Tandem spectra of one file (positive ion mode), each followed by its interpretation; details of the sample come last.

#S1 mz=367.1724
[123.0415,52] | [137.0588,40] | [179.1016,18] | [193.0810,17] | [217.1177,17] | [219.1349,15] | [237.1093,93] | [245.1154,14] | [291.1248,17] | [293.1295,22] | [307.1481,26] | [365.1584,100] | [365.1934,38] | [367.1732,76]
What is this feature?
Ion formula probably C17H28NaO7+. This spectrum alone may not be enough to confirm it. It comes off at 13.4 min.

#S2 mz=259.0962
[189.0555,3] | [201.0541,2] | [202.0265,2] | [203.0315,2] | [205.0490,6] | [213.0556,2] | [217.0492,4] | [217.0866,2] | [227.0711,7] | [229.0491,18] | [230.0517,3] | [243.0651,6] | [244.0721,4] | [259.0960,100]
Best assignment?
Tentatively Xanthoxyletin, COc1c2c(cc3oc(=O)ccc13)OC(C)(C)C=C2 or a related isomer (C15H14O4, [M+H]+). A better scan would help confirm this. It comes off at 13.5 min.
Fragment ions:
201.0541 C12H9O3+ (C3H6O lost)
205.0490 C11H9O4+ (C4H6 lost)
217.0492 C12H9O4+ (C3H6 lost)
229.0491 C13H9O4+ (C2H6 lost)
243.0651 C14H11O4+ (CH4 lost)
244.0721 C14H12O4+•
259.0960 C15H15O4+ (precursor)
Structure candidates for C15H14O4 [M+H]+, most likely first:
Alloxanthoxyletin, COc1cc2oc(=O)ccc2c2c1C=CC(C)(C)O2 (13%)
Xanthoxyletin, COc1c2c(cc3oc(=O)ccc13)OC(C)(C)C=C2 (9%)
5-Methoxyseselin, COc1cc2c(c3oc(=O)ccc13)C=CC(C)(C)O2 (8%)
4-methoxy-8,8-dimethylpyrano[2,3-f]chromen-2-one, COc1cc(=O)oc2c3c(ccc12)OC(C)(C)C=C3 (7%)
5-methoxy-2,2-dimethylpyrano[3,2-h]chromen-9-one, COc1cc2ccc(=O)oc2c2c1C=CC(C)(C)O2 (5%)
other (58%)

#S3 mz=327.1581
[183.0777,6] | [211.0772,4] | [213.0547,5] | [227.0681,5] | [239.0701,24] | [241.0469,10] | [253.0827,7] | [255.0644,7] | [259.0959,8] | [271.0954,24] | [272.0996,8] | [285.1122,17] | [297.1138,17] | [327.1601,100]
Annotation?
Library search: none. Formula: undetermined. Precursor loses C4H8 to 271.0954, C5H8 to 259.0959. It comes off at 13.5 min.

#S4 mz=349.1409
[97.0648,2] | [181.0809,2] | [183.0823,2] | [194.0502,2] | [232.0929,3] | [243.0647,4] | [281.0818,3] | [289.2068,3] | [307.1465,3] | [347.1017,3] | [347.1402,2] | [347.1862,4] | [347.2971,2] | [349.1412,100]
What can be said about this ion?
Composition C20H22NaO4+; not identified further. Another ion of the same compound would help confirm this. It comes off at 13.5 min.

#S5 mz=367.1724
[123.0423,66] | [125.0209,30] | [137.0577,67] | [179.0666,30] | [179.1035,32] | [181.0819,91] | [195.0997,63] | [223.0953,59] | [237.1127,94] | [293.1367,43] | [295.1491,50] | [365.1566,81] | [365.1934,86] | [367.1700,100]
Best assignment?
Ion formula probably C17H28NaO7+. This spectrum alone may not be enough to confirm it. It comes off at 13.5 min.

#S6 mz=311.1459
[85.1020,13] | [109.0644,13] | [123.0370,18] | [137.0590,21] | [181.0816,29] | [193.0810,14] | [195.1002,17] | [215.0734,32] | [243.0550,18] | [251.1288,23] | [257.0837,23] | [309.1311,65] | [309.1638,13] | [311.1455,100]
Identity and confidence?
Ion formula probably C14H24NaO6+. It comes off at 13.5 min.

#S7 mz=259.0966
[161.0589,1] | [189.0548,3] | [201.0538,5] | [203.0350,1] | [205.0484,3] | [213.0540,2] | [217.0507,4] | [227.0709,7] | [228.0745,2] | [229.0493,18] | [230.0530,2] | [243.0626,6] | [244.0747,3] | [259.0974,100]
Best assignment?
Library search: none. Formula: undetermined. Precursor loses CH4O to 227.0709, C2H6O to 213.0540. It comes off at 13.5 min.

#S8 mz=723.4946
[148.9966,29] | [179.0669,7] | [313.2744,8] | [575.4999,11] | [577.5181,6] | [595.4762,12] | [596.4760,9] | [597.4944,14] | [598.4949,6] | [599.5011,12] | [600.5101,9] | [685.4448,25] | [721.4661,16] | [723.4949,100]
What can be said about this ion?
Ion formula probably C41H72O8P+. It comes off at 13.5 min.

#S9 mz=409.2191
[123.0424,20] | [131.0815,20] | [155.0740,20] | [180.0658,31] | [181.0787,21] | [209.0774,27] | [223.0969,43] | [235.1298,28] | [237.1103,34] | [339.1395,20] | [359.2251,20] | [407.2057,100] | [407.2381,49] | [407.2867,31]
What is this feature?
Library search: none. Formula: undetermined. Small ions: 131.0815 C5H11N2O2+. It comes off at 13.5 min.

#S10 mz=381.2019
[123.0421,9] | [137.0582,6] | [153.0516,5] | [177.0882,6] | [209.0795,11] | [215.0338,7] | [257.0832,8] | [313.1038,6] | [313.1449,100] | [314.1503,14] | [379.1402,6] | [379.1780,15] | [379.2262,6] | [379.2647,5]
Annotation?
Ion formula probably C22H30NaO4+. A better scan would help confirm this. It comes off at 13.5 min.

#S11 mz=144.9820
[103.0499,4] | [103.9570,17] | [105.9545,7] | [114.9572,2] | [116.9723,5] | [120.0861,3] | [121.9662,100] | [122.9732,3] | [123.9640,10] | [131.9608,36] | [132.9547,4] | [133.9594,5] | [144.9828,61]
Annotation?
Reads as inorganic or metal-containing ion. It comes off at 13.5 min.

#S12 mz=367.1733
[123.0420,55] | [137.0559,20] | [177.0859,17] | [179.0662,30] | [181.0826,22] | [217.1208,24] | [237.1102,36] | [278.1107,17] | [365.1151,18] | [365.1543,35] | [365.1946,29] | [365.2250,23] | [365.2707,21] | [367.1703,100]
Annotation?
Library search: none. Formula: undetermined. It comes off at 13.5 min.

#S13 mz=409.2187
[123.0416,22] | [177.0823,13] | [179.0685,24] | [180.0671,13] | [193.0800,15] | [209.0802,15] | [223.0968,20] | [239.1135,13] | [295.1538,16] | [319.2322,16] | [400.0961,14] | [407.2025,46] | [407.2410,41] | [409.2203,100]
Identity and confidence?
Ion formula probably C20H34NaO7+. This spectrum alone may not be enough to confirm it. It comes off at 13.5 min.

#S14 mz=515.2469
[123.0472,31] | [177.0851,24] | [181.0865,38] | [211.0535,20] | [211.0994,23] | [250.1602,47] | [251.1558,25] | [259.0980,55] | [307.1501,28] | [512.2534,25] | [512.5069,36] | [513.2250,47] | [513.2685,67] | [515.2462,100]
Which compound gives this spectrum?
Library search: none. Formula: undetermined. It comes off at 13.5 min.

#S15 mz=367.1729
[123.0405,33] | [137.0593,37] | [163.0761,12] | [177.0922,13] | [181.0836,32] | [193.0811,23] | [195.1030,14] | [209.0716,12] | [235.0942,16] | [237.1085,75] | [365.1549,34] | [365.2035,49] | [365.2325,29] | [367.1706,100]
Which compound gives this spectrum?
Ion formula probably C17H28NaO7+. This spectrum alone may not be enough to confirm it. It comes off at 13.5 min.

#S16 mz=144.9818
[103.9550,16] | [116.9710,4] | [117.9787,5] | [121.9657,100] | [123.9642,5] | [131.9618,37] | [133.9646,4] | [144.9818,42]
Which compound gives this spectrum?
Reads as inorganic or metal-containing ion. It comes off at 13.5 min.

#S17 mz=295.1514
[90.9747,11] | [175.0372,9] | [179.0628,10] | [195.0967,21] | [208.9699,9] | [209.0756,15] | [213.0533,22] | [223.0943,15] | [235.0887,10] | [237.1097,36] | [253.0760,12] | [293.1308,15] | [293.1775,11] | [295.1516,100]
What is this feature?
Ion formula probably C14H24NaO5+. A better scan would help confirm this. It comes off at 13.6 min.

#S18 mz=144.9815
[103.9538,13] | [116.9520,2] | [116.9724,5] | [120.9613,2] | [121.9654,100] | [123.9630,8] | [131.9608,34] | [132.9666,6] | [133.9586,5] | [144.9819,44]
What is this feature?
Reads as inorganic or metal-containing ion. It comes off at 13.6 min.

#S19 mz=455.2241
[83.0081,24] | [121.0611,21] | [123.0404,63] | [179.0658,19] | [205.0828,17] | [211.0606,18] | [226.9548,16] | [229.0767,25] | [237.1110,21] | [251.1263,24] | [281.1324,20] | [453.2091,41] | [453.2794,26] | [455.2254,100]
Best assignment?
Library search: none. Formula: undetermined. It comes off at 13.6 min.

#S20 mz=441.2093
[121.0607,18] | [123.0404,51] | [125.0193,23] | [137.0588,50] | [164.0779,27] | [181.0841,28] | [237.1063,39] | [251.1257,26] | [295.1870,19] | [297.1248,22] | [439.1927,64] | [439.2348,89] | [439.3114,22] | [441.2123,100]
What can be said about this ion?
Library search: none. Formula: undetermined. It comes off at 13.6 min.

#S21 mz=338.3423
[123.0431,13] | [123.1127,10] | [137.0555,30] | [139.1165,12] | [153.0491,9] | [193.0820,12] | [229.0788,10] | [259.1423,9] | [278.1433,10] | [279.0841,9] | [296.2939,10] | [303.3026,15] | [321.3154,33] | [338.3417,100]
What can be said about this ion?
Ion formula probably C22H44NO+. A better scan would help confirm this. It comes off at 13.7 min.

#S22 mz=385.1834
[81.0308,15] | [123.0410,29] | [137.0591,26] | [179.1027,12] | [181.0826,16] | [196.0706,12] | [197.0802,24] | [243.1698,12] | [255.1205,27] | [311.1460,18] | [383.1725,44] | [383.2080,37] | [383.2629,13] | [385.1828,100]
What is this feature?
Ion formula probably C19H29O8+. A better scan would help confirm this. It comes off at 13.7 min.

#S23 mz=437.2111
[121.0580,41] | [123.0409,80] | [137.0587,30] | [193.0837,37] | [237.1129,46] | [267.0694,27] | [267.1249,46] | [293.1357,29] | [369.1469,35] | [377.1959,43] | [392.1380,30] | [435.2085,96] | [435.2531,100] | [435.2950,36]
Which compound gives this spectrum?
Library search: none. Formula: undetermined. Precursor loses C5H8 to 369.1469. It comes off at 13.7 min.

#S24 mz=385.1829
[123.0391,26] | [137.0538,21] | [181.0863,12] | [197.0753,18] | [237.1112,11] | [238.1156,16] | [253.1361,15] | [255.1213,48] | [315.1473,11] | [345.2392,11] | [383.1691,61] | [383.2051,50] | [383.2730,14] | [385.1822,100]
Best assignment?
Ion formula probably C19H29O8+. A better scan would help confirm this. It comes off at 13.7 min.

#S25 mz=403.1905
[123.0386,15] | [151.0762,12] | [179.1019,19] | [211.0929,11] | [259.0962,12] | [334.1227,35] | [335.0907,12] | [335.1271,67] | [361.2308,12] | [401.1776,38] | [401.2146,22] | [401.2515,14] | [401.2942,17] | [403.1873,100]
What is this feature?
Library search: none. Formula: undetermined. Precursor loses C5H8 to 335.1271. It comes off at 13.7 min.

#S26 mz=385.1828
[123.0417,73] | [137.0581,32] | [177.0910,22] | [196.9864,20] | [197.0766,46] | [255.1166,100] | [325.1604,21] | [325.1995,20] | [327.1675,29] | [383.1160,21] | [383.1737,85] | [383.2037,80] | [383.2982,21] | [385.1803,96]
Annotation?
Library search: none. Formula: undetermined. Precursor loses C2H4O2 to 325.1604. It comes off at 13.8 min.

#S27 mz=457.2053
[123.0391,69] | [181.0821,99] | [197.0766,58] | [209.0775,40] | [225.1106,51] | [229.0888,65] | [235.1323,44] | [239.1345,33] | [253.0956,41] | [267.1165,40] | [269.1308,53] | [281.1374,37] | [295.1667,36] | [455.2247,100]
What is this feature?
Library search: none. Formula: undetermined. It comes off at 13.8 min.

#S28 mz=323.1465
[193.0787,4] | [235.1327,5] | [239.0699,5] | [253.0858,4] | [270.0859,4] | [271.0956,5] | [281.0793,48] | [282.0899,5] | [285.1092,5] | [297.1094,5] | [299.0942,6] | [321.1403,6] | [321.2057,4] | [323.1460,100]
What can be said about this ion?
Ion formula probably C15H24NaO6+. This spectrum alone may not be enough to confirm it. It comes off at 13.8 min.

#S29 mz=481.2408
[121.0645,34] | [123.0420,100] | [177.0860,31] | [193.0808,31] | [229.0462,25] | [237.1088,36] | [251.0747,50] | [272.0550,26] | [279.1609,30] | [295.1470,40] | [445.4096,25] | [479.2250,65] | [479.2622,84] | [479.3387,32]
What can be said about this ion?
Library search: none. Formula: undetermined. Small ions: 121.0645 C8H9O+. It comes off at 13.8 min.

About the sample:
Sample origin: Citrus sinensis
Instrument: maXis 4G
Preparation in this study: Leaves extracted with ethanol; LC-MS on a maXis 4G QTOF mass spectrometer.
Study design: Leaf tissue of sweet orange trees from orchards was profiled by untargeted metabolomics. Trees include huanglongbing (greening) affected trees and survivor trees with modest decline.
Sample metadata: method: maXis 4G LC-MS; extract: ethanol; material: leaf
Study: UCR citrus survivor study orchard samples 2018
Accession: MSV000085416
